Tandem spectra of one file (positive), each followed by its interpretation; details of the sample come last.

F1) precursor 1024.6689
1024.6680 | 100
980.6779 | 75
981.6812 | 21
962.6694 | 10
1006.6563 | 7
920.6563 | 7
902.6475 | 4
Likely formula C54H93N3O15 ([M+H]+, ion C54H94N3O15+). Retention 6.1 min.
Peak assignments: 920.6563 = C51H90N3O11+ (C3H4O4 lost) | 962.6694 = C53H92N3O12+ (CH2O3 lost) | 980.6779 = C53H94N3O13+ (CO2 lost) | 1006.6563 = C54H92N3O14+ (H2O lost) | 1024.6680 = precursor

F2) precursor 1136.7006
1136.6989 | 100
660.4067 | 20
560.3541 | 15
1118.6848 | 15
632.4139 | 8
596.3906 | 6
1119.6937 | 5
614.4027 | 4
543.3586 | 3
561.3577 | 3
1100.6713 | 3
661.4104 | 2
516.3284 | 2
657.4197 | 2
Ion formula probably C63H98N3O15+. Retention 6.1 min.
Peak assignments: 660.4067 = C32H58N3O11+ | 1118.6848 = C63H96N3O14+ (H2O lost) | 1119.6937 = C63H97N3O14+• | 1136.6989 = precursor

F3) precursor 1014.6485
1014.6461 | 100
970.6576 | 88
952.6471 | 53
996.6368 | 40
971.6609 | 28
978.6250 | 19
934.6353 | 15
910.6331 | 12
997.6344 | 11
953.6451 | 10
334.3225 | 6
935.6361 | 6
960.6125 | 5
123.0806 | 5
Losses from the precursor: H2O to 996.6368, 2 H2O to 978.6250, CO2 to 970.6576. Low-mass fragments fit 123.0806 C8H11O+. Formula: undetermined. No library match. Retention 6.1 min.

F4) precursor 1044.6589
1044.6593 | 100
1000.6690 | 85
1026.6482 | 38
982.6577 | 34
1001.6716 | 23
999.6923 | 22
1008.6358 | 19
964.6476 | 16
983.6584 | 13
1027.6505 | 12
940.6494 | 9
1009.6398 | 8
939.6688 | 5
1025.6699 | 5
Tentatively Neocopiamycin A, CC(CCCC=CCCCNC(=N)N)CC(C)C1OC(=O)C=CC(C)C(O)CC(O)C(C)C(O)CCC(C)C(O)CC2(O)OC(CC(OC(=O)CC(=O)O)CC(O)CC(O)C(C)C(O)C=CC1C)CC(O)C2O or a related isomer (C53H93N3O17, [M+H]+). Class: Macrolides and analogues. Retention 6.1 min.
Peak assignments: 940.6494 = C50H90N3O13+ (C3H4O4 lost) | 964.6476 = C52H90N3O13+ (CH4O4 lost) | 982.6577 = C52H92N3O14+ (CH2O3 lost) | 1000.6690 = C52H94N3O15+ (CO2 lost) | 1008.6358 = C53H90N3O15+ (2 H2O lost) | 1026.6482 = C53H92N3O16+ (H2O lost) | 1044.6593 = precursor
Candidates for C53H93N3O17 [M+H]+, with the chance of each: 45% Neocopiamycin A, CC(CCCC=CCCCNC(=N)N)CC(C)C1OC(=O)C=CC(C)C(O)CC(O)C(C)C(O)CCC(C)C(O)CC2(O)OC(CC(OC(=O)CC(=O)O)CC(O)CC(O)C(C)C(O)C=CC1C)CC(O)C2O | 3% CNC(=N)NCCCC=CCCCC(C)CC(C)C1CC=CC(O)C(C)C(O)CC(O)CC(OC(=O)CC(=O)O)CC2CC(O)C(O)C(O)(CC(O)C(C)CCC(O)C(C)C(O)CC(O)C(C)C=CC(=O)O1)O2 (in silico) | 52% something else

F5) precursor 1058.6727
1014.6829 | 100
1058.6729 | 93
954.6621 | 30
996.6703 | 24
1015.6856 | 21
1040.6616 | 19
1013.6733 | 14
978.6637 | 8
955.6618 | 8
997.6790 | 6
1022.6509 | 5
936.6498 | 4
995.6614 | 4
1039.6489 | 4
Likely Niphithricin A, Copiamycin, CNC(=N)NCCCC=CCCCC(C)CC(C)C1OC(=O)C=CC(C)C(O)CC(O)C(C)C(O)CCC(C)C(O)CC2(O)OC(CC(OC(=O)CC(=O)O)CC(O)CC(O)C(C)C(O)C=CC1C)CC(O)C2O or a close isomer (C54H95N3O17, [M+H]+). Class: Macrolides and analogues. Retention 6.2 min.
Peak assignments: 936.6498 = C51H90N3O12+ (C3H6O5 lost) | 954.6621 = C51H92N3O13+ (C3H4O4 lost) | 978.6637 = C53H92N3O13+ (CH4O4 lost) | 996.6703 = C53H94N3O14+ (CH2O3 lost) | 1013.6733 = C53H95N3O15+• | 1014.6829 = C53H96N3O15+ (CO2 lost) | 1022.6509 = C54H92N3O15+ (2 H2O lost) | 1040.6616 = C54H94N3O16+ (H2O lost) | 1058.6729 = precursor
Candidates for C54H95N3O17 [M+H]+, with the chance of each: 36% Niphithricin A, Copiamycin, CNC(=N)NCCCC=CCCCC(C)CC(C)C1OC(=O)C=CC(C)C(O)CC(O)C(C)C(O)CCC(C)C(O)CC2(O)OC(CC(OC(=O)CC(=O)O)CC(O)CC(O)C(C)C(O)C=CC1C)CC(O)C2O | 64% something else

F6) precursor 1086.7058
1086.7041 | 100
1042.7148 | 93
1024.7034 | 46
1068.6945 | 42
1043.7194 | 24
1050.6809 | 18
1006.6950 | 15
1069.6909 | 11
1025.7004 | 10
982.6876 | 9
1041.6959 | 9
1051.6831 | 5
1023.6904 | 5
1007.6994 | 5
Losses from the precursor: H2O to 1068.6945, 2 H2O to 1050.6809, CO2 to 1042.7148. Formula: undetermined. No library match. Retention 6.2 min.

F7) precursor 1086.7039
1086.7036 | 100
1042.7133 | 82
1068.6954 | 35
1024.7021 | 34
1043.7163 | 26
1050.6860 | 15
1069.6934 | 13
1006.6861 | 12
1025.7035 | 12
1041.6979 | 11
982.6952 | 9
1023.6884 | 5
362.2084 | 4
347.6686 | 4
Losses from the precursor: H2O to 1068.6954, 2 H2O to 1050.6860, CO2 to 1042.7133. Formula: undetermined. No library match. Retention 6.2 min.

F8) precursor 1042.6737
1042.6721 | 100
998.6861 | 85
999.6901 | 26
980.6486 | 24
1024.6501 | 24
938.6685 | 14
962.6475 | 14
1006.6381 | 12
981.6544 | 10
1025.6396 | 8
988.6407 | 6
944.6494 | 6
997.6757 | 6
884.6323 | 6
Likely formula C54H95N3O16 ([M+H]+, ion C54H96N3O16+). Class: Macrolides and analogues. A better scan would help confirm this. Retention 6.2 min.
Peak assignments: 938.6685 = C51H92N3O12+ (C3H4O4 lost) | 962.6475 = C49H92N3O15+ (C5H4O lost) | 998.6861 = C53H96N3O14+ (CO2 lost) | 1006.6381 = C54H90N2O15+• | 1042.6721 = precursor

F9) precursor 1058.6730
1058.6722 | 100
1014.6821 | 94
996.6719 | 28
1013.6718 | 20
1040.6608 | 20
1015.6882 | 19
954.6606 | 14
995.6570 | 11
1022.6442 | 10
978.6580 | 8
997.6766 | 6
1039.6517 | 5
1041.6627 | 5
Likely Niphithricin A, Copiamycin, CNC(=N)NCCCC=CCCCC(C)CC(C)C1OC(=O)C=CC(C)C(O)CC(O)C(C)C(O)CCC(C)C(O)CC2(O)OC(CC(OC(=O)CC(=O)O)CC(O)CC(O)C(C)C(O)C=CC1C)CC(O)C2O or a close isomer (C54H95N3O17, [M+H]+). Class: Macrolides and analogues. Retention 6.3 min.
Peak assignments: 954.6606 = C51H92N3O13+ (C3H4O4 lost) | 978.6580 = C53H92N3O13+ (CH4O4 lost) | 996.6719 = C53H94N3O14+ (CH2O3 lost) | 1013.6718 = C53H95N3O15+• | 1014.6821 = C53H96N3O15+ (CO2 lost) | 1040.6608 = C54H94N3O16+ (H2O lost) | 1058.6722 = precursor
Candidates for C54H95N3O17 [M+H]+, with the chance of each: 35% Niphithricin A, Copiamycin, CNC(=N)NCCCC=CCCCC(C)CC(C)C1OC(=O)C=CC(C)C(O)CC(O)C(C)C(O)CCC(C)C(O)CC2(O)OC(CC(OC(=O)CC(=O)O)CC(O)CC(O)C(C)C(O)C=CC1C)CC(O)C2O | 65% something else

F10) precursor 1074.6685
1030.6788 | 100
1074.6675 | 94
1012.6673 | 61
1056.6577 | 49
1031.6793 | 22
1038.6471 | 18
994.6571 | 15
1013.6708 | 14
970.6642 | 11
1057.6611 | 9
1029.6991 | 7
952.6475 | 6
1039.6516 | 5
Ion formula probably C54H96N3O18+. Retention 6.3 min.
Peak assignments: 994.6571 = C53H92N3O14+ (CH4O4 lost) | 1012.6673 = C53H94N3O15+ (CH2O3 lost) | 1030.6788 = C53H96N3O16+ (CO2 lost) | 1038.6471 = C54H92N3O16+ (2 H2O lost) | 1056.6577 = C54H94N3O17+ (H2O lost) | 1074.6675 = precursor

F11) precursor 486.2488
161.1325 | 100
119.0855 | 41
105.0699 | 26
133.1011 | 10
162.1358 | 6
Tentative formulas, best first: C27H36NO7+ 0.65. Assuming C27H36NO7+: peaks explained: 161.1325 C12H17+, 133.1011 C10H13+, 119.0855 C9H11+, 105.0699 C8H9+. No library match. Retention 6.3 min.

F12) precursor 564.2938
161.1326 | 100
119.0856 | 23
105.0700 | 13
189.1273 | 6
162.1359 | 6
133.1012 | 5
Low-mass fragments fit 161.1326 C12H17+, 133.1012 C10H13+, 119.0856 C9H11+, 105.0700 C8H9+. Tentative formulas, best first: C33H42NO7+ 0.10. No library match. Retention 6.3 min.

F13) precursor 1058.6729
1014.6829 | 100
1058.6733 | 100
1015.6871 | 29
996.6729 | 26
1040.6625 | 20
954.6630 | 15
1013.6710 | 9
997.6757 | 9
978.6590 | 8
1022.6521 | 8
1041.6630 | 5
Likely Niphithricin A, Copiamycin, CNC(=N)NCCCC=CCCCC(C)CC(C)C1OC(=O)C=CC(C)C(O)CC(O)C(C)C(O)CCC(C)C(O)CC2(O)OC(CC(OC(=O)CC(=O)O)CC(O)CC(O)C(C)C(O)C=CC1C)CC(O)C2O or a close isomer (C54H95N3O17, [M+H]+). Class: Macrolides and analogues. Retention 6.4 min.
Peak assignments: 954.6630 = C51H92N3O13+ (C3H4O4 lost) | 978.6590 = C53H92N3O13+ (CH4O4 lost) | 996.6729 = C53H94N3O14+ (CH2O3 lost) | 1014.6829 = C53H96N3O15+ (CO2 lost) | 1022.6521 = C54H92N3O15+ (2 H2O lost) | 1040.6625 = C54H94N3O16+ (H2O lost) | 1058.6733 = precursor
Candidates for C54H95N3O17 [M+H]+, with the chance of each: 36% Niphithricin A, Copiamycin, CNC(=N)NCCCC=CCCCC(C)CC(C)C1OC(=O)C=CC(C)C(O)CC(O)C(C)C(O)CCC(C)C(O)CC2(O)OC(CC(OC(=O)CC(=O)O)CC(O)CC(O)C(C)C(O)C=CC1C)CC(O)C2O | 64% something else

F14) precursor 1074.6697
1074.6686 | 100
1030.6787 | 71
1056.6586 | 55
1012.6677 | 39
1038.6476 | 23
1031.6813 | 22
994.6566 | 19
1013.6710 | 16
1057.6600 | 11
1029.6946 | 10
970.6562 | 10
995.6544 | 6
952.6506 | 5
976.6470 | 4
Ion formula probably C54H96N3O18+. Retention 6.4 min.
Peak assignments: 970.6562 = C51H92N3O14+ (C3H4O4 lost) | 976.6470 = C53H90N3O13+ (CH6O5 lost) | 994.6566 = C53H92N3O14+ (CH4O4 lost) | 1012.6677 = C53H94N3O15+ (CH2O3 lost) | 1030.6787 = C53H96N3O16+ (CO2 lost) | 1038.6476 = C54H92N3O16+ (2 H2O lost) | 1056.6586 = C54H94N3O17+ (H2O lost) | 1074.6686 = precursor

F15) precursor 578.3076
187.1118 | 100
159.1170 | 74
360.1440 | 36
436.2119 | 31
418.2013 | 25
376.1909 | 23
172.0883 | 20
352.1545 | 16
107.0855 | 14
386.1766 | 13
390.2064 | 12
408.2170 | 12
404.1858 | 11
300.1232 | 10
Likely formula C29H40N2O9 ([M+NH4]+, ion C29H44N3O9+). Retention 6.4 min.
Peak assignments: 107.0855 = C8H11+ | 159.1170 = C12H15+ | 172.0883 = C12H12O+• | 187.1118 = C13H15O+ | 300.1232 = C17H18NO4+ | 360.1440 = C19H22NO6+ | 418.2013 = C26H28NO4+ (C3H16N2O5 lost) | 436.2119 = C26H30NO5+ (C3H14N2O4 lost)
Candidates for C29H40N2O9 [M+NH4]+, with the chance of each: 24% Geldanamycin, COC1=C2CC(C)CC(OC)C(O)C(C)C=C(C)C(OC(N)=O)C(OC)C=CC=C(C)C(=O)NC(=CC1=O)C2=O | 6% Herbimycin C, COC1C=CC=C(C)C(=O)NC2=CC(=O)C=C(C2=O)C(OC)C(C)CC(OC)C(O)C(C)C=C(C)C1OC(N)=O | 70% something else

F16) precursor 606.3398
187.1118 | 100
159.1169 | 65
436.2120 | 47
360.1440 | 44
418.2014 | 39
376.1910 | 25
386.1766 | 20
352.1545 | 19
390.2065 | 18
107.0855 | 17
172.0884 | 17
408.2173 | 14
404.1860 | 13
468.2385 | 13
Low-mass fragments fit 159.1169 C12H15+, 107.0855 C8H11+. Formula: undetermined. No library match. Retention 6.5 min.

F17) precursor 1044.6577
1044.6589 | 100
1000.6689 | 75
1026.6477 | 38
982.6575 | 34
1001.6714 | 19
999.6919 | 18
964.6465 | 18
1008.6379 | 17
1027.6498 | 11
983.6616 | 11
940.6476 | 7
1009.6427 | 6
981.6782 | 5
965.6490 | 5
Tentatively Neocopiamycin A, CC(CCCC=CCCCNC(=N)N)CC(C)C1OC(=O)C=CC(C)C(O)CC(O)C(C)C(O)CCC(C)C(O)CC2(O)OC(CC(OC(=O)CC(=O)O)CC(O)CC(O)C(C)C(O)C=CC1C)CC(O)C2O or a related isomer (C53H93N3O17, [M+H]+). Class: Macrolides and analogues. Retention 6.5 min.
Peak assignments: 940.6476 = C50H90N3O13+ (C3H4O4 lost) | 964.6465 = C52H90N3O13+ (CH4O4 lost) | 982.6575 = C52H92N3O14+ (CH2O3 lost) | 1000.6689 = C52H94N3O15+ (CO2 lost) | 1008.6379 = C53H90N3O15+ (2 H2O lost) | 1026.6477 = C53H92N3O16+ (H2O lost) | 1044.6589 = precursor
Candidates for C53H93N3O17 [M+H]+, with the chance of each: 45% Neocopiamycin A, CC(CCCC=CCCCNC(=N)N)CC(C)C1OC(=O)C=CC(C)C(O)CC(O)C(C)C(O)CCC(C)C(O)CC2(O)OC(CC(OC(=O)CC(=O)O)CC(O)CC(O)C(C)C(O)C=CC1C)CC(O)C2O | 3% CNC(=N)NCCCC=CCCCC(C)CC(C)C1CC=CC(O)C(C)C(O)CC(O)CC(OC(=O)CC(=O)O)CC2CC(O)C(O)C(O)(CC(O)C(C)CCC(O)C(C)C(O)CC(O)C(C)C=CC(=O)O1)O2 (in silico) | 52% something else

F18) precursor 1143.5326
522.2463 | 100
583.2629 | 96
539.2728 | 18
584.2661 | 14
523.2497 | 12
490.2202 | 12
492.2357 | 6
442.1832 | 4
Ion formula probably C58H80N4NaO18+. This ion alone may not settle the call. Much of the strong signal is not assigned to this ion. Retention 6.5 min.

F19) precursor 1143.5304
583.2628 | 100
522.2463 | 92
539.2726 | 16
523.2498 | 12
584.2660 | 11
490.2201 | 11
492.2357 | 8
Ion formula C58H80N4NaO18+; adduct and structure open. This ion alone may not settle the call. Much of the strong signal is not assigned to this ion. Retention 6.5 min.

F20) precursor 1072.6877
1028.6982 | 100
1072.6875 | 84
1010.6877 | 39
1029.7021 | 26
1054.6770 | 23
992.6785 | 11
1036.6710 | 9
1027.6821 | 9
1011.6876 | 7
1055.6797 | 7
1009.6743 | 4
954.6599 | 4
Likely formula C55H97N3O17 ([M+H]+, ion C55H98N3O17+). Retention 6.5 min.
Peak assignments: 954.6599 = C51H92N3O13+ (C4H6O4 lost) | 992.6785 = C54H94N3O13+ (CH4O4 lost) | 1010.6877 = C54H96N3O14+ (CH2O3 lost) | 1028.6982 = C54H98N3O15+ (CO2 lost) | 1036.6710 = C55H94N3O15+ (2 H2O lost) | 1054.6770 = C55H96N3O16+ (H2O lost) | 1072.6875 = precursor

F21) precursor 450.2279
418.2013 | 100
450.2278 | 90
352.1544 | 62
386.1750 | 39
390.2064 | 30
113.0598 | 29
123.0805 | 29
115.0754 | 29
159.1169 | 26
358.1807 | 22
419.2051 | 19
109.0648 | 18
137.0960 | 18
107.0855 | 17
Ion formula probably C27H32NO5+. Retention 6.5 min.
Peak assignments: 107.0855 = C8H11+ | 109.0648 = C7H9O+ | 113.0598 = C6H9O2+ | 115.0754 = C6H11O2+ | 123.0805 = C8H11O+ | 137.0960 = C9H13O+ | 159.1169 = C12H15+ | 352.1544 = C21H22NO4+ (C6H10O lost) | 358.1807 = C24H24NO2+ (C3H8O3 lost) | 386.1750 = C25H24NO3+ (C2H8O2 lost) | 390.2064 = C25H28NO3+ (C2H4O2 lost) | 418.2013 = C26H28NO4+ (CH4O lost) | 450.2278 = precursor

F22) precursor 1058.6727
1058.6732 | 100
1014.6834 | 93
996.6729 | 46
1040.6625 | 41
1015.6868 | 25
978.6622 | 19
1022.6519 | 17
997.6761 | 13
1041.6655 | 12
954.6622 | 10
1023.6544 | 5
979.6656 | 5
Likely Niphithricin A, Copiamycin, CNC(=N)NCCCC=CCCCC(C)CC(C)C1OC(=O)C=CC(C)C(O)CC(O)C(C)C(O)CCC(C)C(O)CC2(O)OC(CC(OC(=O)CC(=O)O)CC(O)CC(O)C(C)C(O)C=CC1C)CC(O)C2O or a close isomer (C54H95N3O17, [M+H]+). Class: Macrolides and analogues. Retention 6.6 min.
Peak assignments: 954.6622 = C51H92N3O13+ (C3H4O4 lost) | 978.6622 = C53H92N3O13+ (CH4O4 lost) | 996.6729 = C53H94N3O14+ (CH2O3 lost) | 1014.6834 = C53H96N3O15+ (CO2 lost) | 1022.6519 = C54H92N3O15+ (2 H2O lost) | 1040.6625 = C54H94N3O16+ (H2O lost) | 1058.6732 = precursor
Candidates for C54H95N3O17 [M+H]+, with the chance of each: 36% Niphithricin A, Copiamycin, CNC(=N)NCCCC=CCCCC(C)CC(C)C1OC(=O)C=CC(C)C(O)CC(O)C(C)C(O)CCC(C)C(O)CC2(O)OC(CC(OC(=O)CC(=O)O)CC(O)CC(O)C(C)C(O)C=CC1C)CC(O)C2O | 64% something else

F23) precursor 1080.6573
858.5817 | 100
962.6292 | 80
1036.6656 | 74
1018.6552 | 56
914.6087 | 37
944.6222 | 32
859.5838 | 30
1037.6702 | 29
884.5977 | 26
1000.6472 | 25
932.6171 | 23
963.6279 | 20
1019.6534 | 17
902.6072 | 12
Likely Niphithricin A, Copiamycin, CNC(=N)NCCCC=CCCCC(C)CC(C)C1OC(=O)C=CC(C)C(O)CC(O)C(C)C(O)CCC(C)C(O)CC2(O)OC(CC(OC(=O)CC(=O)O)CC(O)CC(O)C(C)C(O)C=CC1C)CC(O)C2O or a close isomer (C54H95N3O17, [M+Na]+). Retention 6.6 min.
Peak assignments: 1000.6472 = C53H91N3NaO13+ (CH4O4 lost) | 1018.6552 = C53H93N3NaO14+ (CH2O3 lost) | 1036.6656 = C53H95N3NaO15+ (CO2 lost)
Candidates for C54H95N3O17 [M+Na]+, with the chance of each: 13% Niphithricin A, Copiamycin, CNC(=N)NCCCC=CCCCC(C)CC(C)C1OC(=O)C=CC(C)C(O)CC(O)C(C)C(O)CCC(C)C(O)CC2(O)OC(CC(OC(=O)CC(=O)O)CC(O)CC(O)C(C)C(O)C=CC1C)CC(O)C2O | 87% something else

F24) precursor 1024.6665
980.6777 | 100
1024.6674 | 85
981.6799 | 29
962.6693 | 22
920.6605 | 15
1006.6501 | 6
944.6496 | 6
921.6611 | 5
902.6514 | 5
Likely formula C54H93N3O15 ([M+H]+, ion C54H94N3O15+). Retention 6.6 min.
Peak assignments: 920.6605 = C51H90N3O11+ (C3H4O4 lost) | 962.6693 = C53H92N3O12+ (CH2O3 lost) | 980.6777 = C53H94N3O13+ (CO2 lost) | 1024.6674 = precursor

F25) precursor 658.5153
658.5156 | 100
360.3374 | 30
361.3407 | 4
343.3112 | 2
Ion formula probably C39H68N3O5+. Retention 6.6 min.
Peak assignments: 343.3112 = C23H39N2+ | 360.3374 = C23H42N3+ | 658.5156 = precursor

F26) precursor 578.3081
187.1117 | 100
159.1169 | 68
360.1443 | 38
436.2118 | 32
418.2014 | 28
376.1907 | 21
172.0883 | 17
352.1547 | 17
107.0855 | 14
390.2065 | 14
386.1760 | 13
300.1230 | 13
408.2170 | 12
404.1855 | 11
Likely formula C29H40N2O9 ([M+NH4]+, ion C29H44N3O9+). Retention 6.6 min.
Peak assignments: 107.0855 = C8H11+ | 159.1169 = C12H15+ | 172.0883 = C12H12O+• | 187.1117 = C13H15O+ | 300.1230 = C17H18NO4+ | 360.1443 = C19H22NO6+ | 418.2014 = C26H28NO4+ (C3H16N2O5 lost) | 436.2118 = C26H30NO5+ (C3H14N2O4 lost)
Candidates for C29H40N2O9 [M+NH4]+, with the chance of each: 24% Geldanamycin, COC1=C2CC(C)CC(OC)C(O)C(C)C=C(C)C(OC(N)=O)C(OC)C=CC=C(C)C(=O)NC(=CC1=O)C2=O | 6% Herbimycin C, COC1C=CC=C(C)C(=O)NC2=CC(=O)C=C(C2=O)C(OC)C(C)CC(OC)C(O)C(C)C=C(C)C1OC(N)=O | 70% something else

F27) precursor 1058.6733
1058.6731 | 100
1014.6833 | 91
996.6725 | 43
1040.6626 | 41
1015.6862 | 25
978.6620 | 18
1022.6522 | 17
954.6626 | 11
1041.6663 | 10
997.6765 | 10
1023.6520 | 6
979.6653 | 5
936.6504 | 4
Likely Niphithricin A, Copiamycin, CNC(=N)NCCCC=CCCCC(C)CC(C)C1OC(=O)C=CC(C)C(O)CC(O)C(C)C(O)CCC(C)C(O)CC2(O)OC(CC(OC(=O)CC(=O)O)CC(O)CC(O)C(C)C(O)C=CC1C)CC(O)C2O or a close isomer (C54H95N3O17, [M+H]+). Class: Macrolides and analogues. Retention 6.7 min.
Peak assignments: 936.6504 = C51H90N3O12+ (C3H6O5 lost) | 954.6626 = C51H92N3O13+ (C3H4O4 lost) | 978.6620 = C53H92N3O13+ (CH4O4 lost) | 996.6725 = C53H94N3O14+ (CH2O3 lost) | 1014.6833 = C53H96N3O15+ (CO2 lost) | 1022.6522 = C54H92N3O15+ (2 H2O lost) | 1040.6626 = C54H94N3O16+ (H2O lost) | 1058.6731 = precursor
Candidates for C54H95N3O17 [M+H]+, with the chance of each: 36% Niphithricin A, Copiamycin, CNC(=N)NCCCC=CCCCC(C)CC(C)C1OC(=O)C=CC(C)C(O)CC(O)C(C)C(O)CCC(C)C(O)CC2(O)OC(CC(OC(=O)CC(=O)O)CC(O)CC(O)C(C)C(O)C=CC1C)CC(O)C2O | 64% something else

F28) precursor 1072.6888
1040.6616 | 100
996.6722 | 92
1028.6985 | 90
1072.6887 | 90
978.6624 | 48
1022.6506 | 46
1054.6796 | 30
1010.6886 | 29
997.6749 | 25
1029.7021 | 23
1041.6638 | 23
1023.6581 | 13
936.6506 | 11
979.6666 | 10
Likely formula C55H97N3O17 ([M+H]+, ion C55H98N3O17+). Class: Macrolides and analogues. Retention 6.7 min.
Peak assignments: 936.6506 = C51H90N3O12+ (C4H8O5 lost) | 978.6624 = C53H92N3O13+ (C2H6O4 lost) | 996.6722 = C53H94N3O14+ (C2H4O3 lost) | 1010.6886 = C54H96N3O14+ (CH2O3 lost) | 1022.6506 = C54H92N3O15+ (CH6O2 lost) | 1023.6581 = C54H93N3O15+• | 1028.6985 = C54H98N3O15+ (CO2 lost) | 1040.6616 = C54H94N3O16+ (CH4O lost) | 1054.6796 = C55H96N3O16+ (H2O lost) | 1072.6887 = precursor

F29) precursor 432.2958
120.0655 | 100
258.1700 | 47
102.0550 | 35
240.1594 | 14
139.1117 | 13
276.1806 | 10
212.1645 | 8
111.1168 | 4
Likely CCC(C)CCC(O)CC(=O)OC(CCCCC(C)C)CC(=O)NC(CO)C(=O)O or a close isomer (C22H41NO7, [M+H]+). Class: Carboxylic acids and derivatives. Retention 6.8 min.
Peak assignments: 102.0550 = C4H8NO2+ | 111.1168 = C8H15+ | 120.0655 = C4H10NO3+ | 139.1117 = C9H15O+ | 212.1645 = C12H22NO2+ | 240.1594 = C13H22NO3+ (C9H20O4 lost) | 258.1700 = C13H24NO4+ (C9H18O3 lost) | 276.1806 = C13H26NO5+ (C9H16O2 lost)

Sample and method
Organism: Streptomyces sp.
MS platform: Q Exactive
Time: 14 days
Material: culture extract
Method: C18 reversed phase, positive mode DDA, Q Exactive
Medium: ISP-2 agar
Extract: methanol
Study: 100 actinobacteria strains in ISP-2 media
